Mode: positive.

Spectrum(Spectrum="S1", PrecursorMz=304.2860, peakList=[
    (304.285, 1000, "precursor"),
    (293.680, 19),
    (274.147, 16),
    (265.149, 23),
    (257.271, 42),
    (257.247, 16, "C16H33O2+ (loss of CH5NO)"),
    (256.263, 279, "C16H34NO+ (loss of CH4O2)"),
    (256.219, 14),
    (239.945, 14),
    (217.154, 13),
    (210.960, 22),
    (171.127, 19),
    (164.990, 14),
    (133.065, 13),
    (123.086, 14),
    (122.083, 28, "C4H12NO3+"),
    (118.087, 35, "C5H12NO2+"),
    (109.106, 19)
])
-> Composition C17H38NO3+; not identified further. This scan alone may not settle the call. Retention time: 7.1 min.

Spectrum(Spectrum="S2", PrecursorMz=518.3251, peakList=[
    (518.325, 545, "precursor"),
    (185.077, 80),
    (184.074, 1000, "C5H15NO4P+"),
    (184.034, 20),
    (125.000, 77, "C2H6O4P+")
])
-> C26H49NO7P+; most likely C26H48NO7P as [M+H]+. No structure assigned. Class: Glycerophospholipids. Retention time: 7.5 min.

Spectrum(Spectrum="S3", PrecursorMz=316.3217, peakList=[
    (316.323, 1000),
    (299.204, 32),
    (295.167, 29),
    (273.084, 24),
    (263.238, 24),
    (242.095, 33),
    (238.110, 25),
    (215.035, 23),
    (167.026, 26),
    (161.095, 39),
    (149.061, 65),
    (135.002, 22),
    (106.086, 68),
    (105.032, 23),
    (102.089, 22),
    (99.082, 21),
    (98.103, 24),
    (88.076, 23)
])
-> Tentative composition C19H42NO2+. Retention time: 7.4 min.

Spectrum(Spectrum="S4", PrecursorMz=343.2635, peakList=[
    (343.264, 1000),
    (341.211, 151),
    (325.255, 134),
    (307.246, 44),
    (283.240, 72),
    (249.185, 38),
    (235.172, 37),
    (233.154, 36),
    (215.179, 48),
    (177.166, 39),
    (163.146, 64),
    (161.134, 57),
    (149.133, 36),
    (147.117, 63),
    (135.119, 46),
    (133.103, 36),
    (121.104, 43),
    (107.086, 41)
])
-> Tentative composition C23H35O2+. This scan alone may not settle the call. Retention time: 7.1 min.

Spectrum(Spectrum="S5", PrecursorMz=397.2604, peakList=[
    (395.238, 50),
    (341.198, 396, "C18H29O6+ (loss of C4H8)"),
    (324.191, 75),
    (323.184, 205),
    (286.135, 89),
    (285.134, 1000, "C14H21O6+"),
    (267.124, 478, "C14H19O5+"),
    (220.162, 53),
    (219.173, 112, "C15H23O+"),
    (205.124, 64, "C13H17O2+"),
    (203.145, 66, "C14H19O+"),
    (180.995, 42),
    (175.113, 47, "C12H15O+"),
    (164.117, 65),
    (163.109, 110),
    (149.058, 182),
    (120.079, 45),
    (107.048, 103)
])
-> [M+H]+ of C22H36O6; a weak lead is CC(C)(C)c1cc(CCC(=O)OCC(CO)(CO)CO)cc(C(C)(C)C)c1O or something close to it. Class: Fatty Acyls. Retention time: 7.0 min.
Possible structures for C22H36O6 [M+H]+ (probability): CC(C)(C)c1cc(CCC(=O)OCC(CO)(CO)CO)cc(C(C)(C)C)c1O: 0.43; other: 0.57

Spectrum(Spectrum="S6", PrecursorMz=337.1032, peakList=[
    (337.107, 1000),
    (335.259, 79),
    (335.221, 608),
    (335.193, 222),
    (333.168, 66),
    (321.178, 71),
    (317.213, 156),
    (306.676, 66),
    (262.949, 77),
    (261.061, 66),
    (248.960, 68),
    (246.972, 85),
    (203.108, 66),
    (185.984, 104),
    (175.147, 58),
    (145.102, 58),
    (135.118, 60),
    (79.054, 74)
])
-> Small ions: 145.102 C11H13+, 135.118 C10H15+. Retention time: 6.9 min.

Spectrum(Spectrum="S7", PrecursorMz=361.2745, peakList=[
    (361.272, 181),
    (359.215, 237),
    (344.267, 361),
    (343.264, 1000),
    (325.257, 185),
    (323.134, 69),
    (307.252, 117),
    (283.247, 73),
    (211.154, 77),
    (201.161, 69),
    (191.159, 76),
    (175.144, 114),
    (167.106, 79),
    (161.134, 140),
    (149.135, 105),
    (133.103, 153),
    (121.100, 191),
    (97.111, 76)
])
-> Composition C23H37O3+; not identified further. Retention time: 7.1 min.

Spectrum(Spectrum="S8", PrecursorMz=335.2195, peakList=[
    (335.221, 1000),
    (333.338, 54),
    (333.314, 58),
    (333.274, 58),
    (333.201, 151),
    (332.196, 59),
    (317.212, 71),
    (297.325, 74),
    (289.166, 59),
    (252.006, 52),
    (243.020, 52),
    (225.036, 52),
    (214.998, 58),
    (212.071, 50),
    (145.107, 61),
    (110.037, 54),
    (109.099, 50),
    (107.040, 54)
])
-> Tentative composition C18H32NaO4+. Retention time: 7.0 min.

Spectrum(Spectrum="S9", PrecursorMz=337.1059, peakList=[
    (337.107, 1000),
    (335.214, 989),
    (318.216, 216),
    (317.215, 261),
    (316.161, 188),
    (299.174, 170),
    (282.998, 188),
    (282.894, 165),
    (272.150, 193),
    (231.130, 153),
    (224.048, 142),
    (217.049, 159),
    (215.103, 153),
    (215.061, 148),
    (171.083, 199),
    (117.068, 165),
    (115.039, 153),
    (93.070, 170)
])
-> Small ions: 115.039 C5H7O3+, 93.070 C7H9+. Retention time: 6.9 min.

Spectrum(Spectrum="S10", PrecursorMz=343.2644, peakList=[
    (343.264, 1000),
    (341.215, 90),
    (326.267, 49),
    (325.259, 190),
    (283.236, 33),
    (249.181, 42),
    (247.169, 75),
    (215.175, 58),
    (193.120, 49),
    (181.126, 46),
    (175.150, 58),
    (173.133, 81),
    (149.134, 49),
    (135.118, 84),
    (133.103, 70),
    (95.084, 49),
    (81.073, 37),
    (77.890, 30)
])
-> Composition C23H35O2+; not identified further. Retention time: 7.1 min.

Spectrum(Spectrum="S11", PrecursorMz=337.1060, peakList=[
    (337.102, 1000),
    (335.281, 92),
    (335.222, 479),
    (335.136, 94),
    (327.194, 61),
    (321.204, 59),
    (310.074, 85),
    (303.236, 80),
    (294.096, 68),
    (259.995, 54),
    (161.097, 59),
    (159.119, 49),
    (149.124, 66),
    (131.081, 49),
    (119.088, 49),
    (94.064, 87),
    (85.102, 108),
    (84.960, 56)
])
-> Small ions: 131.081 C5H11N2O2+, 85.102 C6H13+. Retention time: 7.5 min.

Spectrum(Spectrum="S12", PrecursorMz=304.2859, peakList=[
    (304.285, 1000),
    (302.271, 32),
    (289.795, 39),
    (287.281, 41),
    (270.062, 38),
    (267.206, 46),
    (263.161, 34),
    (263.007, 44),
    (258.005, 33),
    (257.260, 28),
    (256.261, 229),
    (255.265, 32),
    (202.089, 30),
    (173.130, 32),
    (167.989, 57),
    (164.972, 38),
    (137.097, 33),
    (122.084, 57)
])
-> Composition C17H38NO3+; not identified further. This scan alone may not settle the call. Retention time: 7.1 min.

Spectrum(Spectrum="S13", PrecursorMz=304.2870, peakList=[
    (304.286, 1000, "precursor"),
    (302.267, 25),
    (287.240, 33),
    (257.267, 84),
    (256.263, 348, "C16H34NO+ (loss of CH4O2)"),
    (256.210, 28),
    (256.007, 28),
    (223.150, 30),
    (219.034, 29),
    (205.091, 30),
    (201.083, 34),
    (198.985, 28),
    (162.956, 27),
    (151.106, 34),
    (122.081, 77, "C4H12NO3+"),
    (102.080, 30),
    (82.873, 31),
    (81.067, 26)
])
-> Tentative composition C17H38NO3+. This scan alone may not settle the call. Retention time: 7.1 min.

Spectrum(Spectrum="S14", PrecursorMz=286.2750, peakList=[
    (286.273, 914, "precursor"),
    (270.270, 58),
    (269.269, 200),
    (268.265, 1000, "C17H34NO+ (loss of H2O)"),
    (260.000, 40),
    (217.145, 34),
    (212.997, 53),
    (209.060, 29),
    (190.043, 41),
    (176.934, 29),
    (148.115, 44),
    (147.117, 30),
    (143.035, 31),
    (138.020, 33),
    (133.069, 53),
    (121.084, 30),
    (114.097, 34),
    (100.062, 42)
])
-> C17H36NO2+; most likely C17H35NO2 as [M+H]+. No structure assigned. Retention time: 7.2 min.

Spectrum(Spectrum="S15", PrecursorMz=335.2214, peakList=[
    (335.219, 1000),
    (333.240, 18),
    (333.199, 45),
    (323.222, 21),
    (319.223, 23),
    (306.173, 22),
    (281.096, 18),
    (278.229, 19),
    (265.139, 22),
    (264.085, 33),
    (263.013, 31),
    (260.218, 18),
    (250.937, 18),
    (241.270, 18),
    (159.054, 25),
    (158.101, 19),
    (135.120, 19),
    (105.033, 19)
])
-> Tentative composition C18H32NaO4+. This scan alone may not settle the call. Retention time: 7.4 min.

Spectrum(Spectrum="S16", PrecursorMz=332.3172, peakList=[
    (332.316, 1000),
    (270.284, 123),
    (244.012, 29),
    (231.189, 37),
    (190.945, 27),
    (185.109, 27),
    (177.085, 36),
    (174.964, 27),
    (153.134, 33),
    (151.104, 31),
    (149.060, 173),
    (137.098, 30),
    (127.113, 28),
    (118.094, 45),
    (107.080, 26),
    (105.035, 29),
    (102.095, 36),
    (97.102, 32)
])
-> Tentative composition C19H42NO3+. This scan alone may not settle the call. Retention time: 7.1 min.

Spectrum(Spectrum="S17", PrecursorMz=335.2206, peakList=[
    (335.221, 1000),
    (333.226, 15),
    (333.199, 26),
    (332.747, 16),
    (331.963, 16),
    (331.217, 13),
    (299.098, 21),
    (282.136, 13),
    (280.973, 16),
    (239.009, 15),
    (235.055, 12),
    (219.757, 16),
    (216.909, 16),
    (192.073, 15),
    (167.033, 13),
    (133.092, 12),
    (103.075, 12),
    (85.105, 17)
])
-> Tentative composition C18H32NaO4+. This scan alone may not settle the call. Retention time: 7.5 min.

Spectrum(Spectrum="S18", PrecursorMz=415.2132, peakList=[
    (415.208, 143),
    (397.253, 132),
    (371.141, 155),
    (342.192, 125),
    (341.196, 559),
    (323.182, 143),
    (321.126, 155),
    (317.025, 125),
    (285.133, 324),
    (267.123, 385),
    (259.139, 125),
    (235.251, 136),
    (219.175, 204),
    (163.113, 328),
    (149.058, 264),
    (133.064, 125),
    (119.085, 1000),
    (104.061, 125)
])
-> Tentative composition C24H31O6+. This scan alone may not settle the call. Retention time: 7.0 min.

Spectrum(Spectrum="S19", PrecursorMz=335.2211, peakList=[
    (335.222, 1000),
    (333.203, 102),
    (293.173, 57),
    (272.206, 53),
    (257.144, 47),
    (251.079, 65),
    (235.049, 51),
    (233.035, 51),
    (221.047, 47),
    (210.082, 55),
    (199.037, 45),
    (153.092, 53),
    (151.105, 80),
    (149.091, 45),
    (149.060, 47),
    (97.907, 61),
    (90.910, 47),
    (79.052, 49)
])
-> Tentative composition C18H32NaO4+. This scan alone may not settle the call. Retention time: 7.5 min.

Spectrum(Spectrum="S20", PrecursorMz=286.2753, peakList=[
    (286.275, 1000, "precursor"),
    (269.268, 101),
    (268.265, 778, "C17H34NO+ (loss of H2O)"),
    (268.221, 25),
    (267.200, 45),
    (262.982, 28),
    (239.047, 24),
    (228.985, 24),
    (221.023, 23),
    (188.930, 23),
    (186.925, 30),
    (177.005, 24),
    (174.995, 22),
    (161.096, 24),
    (109.098, 28),
    (100.078, 26),
    (88.075, 39, "C4H10NO+"),
    (81.073, 35)
])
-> C17H36NO2+; most likely C17H35NO2 as [M+H]+. No structure assigned. This scan alone may not settle the call. Retention time: 7.2 min.

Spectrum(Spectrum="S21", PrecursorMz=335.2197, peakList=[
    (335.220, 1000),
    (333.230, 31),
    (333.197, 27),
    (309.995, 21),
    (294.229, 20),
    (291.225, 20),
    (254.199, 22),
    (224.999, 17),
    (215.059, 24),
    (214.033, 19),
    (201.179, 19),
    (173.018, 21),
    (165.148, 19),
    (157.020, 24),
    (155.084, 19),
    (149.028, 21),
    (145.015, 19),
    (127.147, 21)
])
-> Tentative composition C18H32NaO4+. This scan alone may not settle the call. Retention time: 7.4 min.

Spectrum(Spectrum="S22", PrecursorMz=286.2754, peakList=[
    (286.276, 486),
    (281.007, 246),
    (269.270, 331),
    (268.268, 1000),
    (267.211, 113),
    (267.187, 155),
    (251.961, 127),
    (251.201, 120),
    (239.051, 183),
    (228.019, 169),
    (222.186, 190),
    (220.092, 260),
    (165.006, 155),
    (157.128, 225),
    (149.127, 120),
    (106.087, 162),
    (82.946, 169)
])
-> Tentative composition C17H36NO2+. Retention time: 7.2 min.

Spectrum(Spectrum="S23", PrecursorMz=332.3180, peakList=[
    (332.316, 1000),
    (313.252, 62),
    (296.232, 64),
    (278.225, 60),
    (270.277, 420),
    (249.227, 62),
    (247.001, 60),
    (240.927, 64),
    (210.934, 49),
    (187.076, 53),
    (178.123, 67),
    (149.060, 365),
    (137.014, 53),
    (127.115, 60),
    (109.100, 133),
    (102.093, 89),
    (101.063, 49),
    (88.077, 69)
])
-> Tentative composition C19H42NO3+. This scan alone may not settle the call. Retention time: 7.1 min.

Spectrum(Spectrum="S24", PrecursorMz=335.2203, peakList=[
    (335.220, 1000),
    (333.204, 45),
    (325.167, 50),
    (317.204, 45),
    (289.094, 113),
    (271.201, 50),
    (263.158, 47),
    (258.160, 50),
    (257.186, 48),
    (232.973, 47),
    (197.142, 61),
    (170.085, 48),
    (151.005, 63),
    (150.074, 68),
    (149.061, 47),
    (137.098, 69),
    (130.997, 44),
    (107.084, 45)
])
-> Tentative composition C20H31O4+. This scan alone may not settle the call. Retention time: 7.0 min.

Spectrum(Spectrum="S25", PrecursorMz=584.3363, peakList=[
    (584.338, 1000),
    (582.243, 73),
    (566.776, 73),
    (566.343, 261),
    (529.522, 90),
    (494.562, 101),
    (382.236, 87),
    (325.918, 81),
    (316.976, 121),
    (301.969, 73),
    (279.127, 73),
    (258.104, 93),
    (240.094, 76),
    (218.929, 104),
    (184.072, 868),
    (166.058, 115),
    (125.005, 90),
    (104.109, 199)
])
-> A weak lead: PC 22:5, C30H50NO8P, [M+H]+. Retention time: 7.1 min.

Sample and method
Source: Mus musculus
Acquired on: maXis
Study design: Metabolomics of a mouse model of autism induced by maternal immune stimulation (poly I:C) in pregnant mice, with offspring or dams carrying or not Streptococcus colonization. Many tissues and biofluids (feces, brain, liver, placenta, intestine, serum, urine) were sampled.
Sample: material: liver
Project: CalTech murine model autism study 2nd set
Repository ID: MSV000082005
